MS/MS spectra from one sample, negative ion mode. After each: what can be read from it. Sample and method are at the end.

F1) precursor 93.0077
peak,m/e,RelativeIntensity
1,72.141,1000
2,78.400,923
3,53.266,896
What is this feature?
Likely inorganic or metal-containing ion. A better scan would help confirm this. Retention 452 s. CE 35.

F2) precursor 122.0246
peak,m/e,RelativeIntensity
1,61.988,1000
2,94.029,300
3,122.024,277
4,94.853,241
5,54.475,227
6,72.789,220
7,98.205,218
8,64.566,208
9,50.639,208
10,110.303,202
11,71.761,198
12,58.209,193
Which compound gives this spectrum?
Tentative composition C6H4NO2-. Much of the strong signal is not assigned to this ion. Retention 452 s. CE 35.

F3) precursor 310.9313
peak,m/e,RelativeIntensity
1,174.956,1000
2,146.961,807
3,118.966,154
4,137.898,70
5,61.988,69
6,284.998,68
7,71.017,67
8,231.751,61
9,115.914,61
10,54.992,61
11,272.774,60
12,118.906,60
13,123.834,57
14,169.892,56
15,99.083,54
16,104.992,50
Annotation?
Likely inorganic or metal-containing ion. Retention 452 s. CE 35.

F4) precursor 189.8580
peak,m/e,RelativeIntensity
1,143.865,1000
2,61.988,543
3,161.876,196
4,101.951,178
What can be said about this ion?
Likely inorganic or metal-containing ion. A better scan would help confirm this. Retention 453 s. CE 35.

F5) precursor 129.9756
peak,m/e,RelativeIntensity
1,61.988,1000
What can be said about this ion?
Likely inorganic or metal-containing ion. A better scan would help confirm this. Retention 453 s. CE 35.

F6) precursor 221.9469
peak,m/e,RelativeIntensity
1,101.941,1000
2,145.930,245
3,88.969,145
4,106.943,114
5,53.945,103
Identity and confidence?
Likely inorganic or metal-containing ion. Retention 454 s. CE 35.

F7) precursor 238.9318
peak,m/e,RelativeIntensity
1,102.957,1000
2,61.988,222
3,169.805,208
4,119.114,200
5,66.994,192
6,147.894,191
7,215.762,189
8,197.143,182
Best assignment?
Likely inorganic or metal-containing ion. A better scan would help confirm this. Retention 454 s. CE 35.

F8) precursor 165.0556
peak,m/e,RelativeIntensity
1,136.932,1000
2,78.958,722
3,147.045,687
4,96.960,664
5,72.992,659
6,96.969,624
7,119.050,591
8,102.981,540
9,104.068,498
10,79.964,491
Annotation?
The ion is C9H9O3-. Much of the strong signal is not assigned to this ion. The spectrum may be mixed. Retention 454 s. CE 35.

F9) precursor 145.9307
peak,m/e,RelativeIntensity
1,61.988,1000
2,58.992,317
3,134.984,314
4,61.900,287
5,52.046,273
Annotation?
Likely inorganic or metal-containing ion. Retention 454 s. CE 35.

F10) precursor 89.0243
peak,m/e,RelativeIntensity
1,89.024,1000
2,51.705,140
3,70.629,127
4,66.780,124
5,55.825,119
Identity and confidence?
Tentative composition C3H5O3-. Possibly formed in the source. Retention 455 s. CE 35.

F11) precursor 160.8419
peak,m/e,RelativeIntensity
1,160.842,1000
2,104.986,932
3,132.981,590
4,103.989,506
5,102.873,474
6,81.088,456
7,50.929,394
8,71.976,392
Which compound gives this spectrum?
Likely inorganic or metal-containing ion. A better scan would help confirm this. Retention 455 s. CE 35.

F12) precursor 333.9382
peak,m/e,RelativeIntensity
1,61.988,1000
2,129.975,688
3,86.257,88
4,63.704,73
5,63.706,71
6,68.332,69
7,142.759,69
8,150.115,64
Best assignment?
Probably not a sample metabolite as such: salt cluster ion, C4NO7F6Na2-. A better scan would help confirm this. Retention 456 s. CE 35.

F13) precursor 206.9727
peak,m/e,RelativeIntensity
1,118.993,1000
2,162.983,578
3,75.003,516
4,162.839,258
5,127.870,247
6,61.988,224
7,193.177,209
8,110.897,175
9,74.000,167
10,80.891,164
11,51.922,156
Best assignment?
Likely inorganic or metal-containing ion. A better scan would help confirm this. Retention 456 s. CE 35.

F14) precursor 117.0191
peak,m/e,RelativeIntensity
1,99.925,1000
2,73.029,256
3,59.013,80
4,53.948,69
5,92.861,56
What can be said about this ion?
The ion is C4H5O4-. The spectrum may be mixed. Retention 456 s. CE 35.

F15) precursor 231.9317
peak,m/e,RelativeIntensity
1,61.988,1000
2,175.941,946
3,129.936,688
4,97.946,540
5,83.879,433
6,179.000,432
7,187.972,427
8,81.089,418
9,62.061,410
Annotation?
Likely inorganic or metal-containing ion. Retention 459 s. CE 35.

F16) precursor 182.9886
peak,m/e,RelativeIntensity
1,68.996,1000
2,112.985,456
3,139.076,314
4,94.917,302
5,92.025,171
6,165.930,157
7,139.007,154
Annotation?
The ion is C3HF6O2-. Class: Organooxygen compounds. A better scan would help confirm this. Retention 459 s. CE 35.
Assigned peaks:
  68.996 = CF3- (loss of C2HF3O2)
  112.985 = C2F3O2- (loss of CHF3)

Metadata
Organism: Vibrio cholerae
Mass spectrometer: Thermo Fusion Orbitrap
Study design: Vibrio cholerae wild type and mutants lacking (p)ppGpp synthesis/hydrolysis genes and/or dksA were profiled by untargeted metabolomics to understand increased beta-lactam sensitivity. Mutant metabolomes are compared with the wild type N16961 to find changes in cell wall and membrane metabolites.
Method: rp neg
Material: bacterial cells
Strain: N16961 background
Genotype: wild type
Run details: sample source: Bacterial origin
Data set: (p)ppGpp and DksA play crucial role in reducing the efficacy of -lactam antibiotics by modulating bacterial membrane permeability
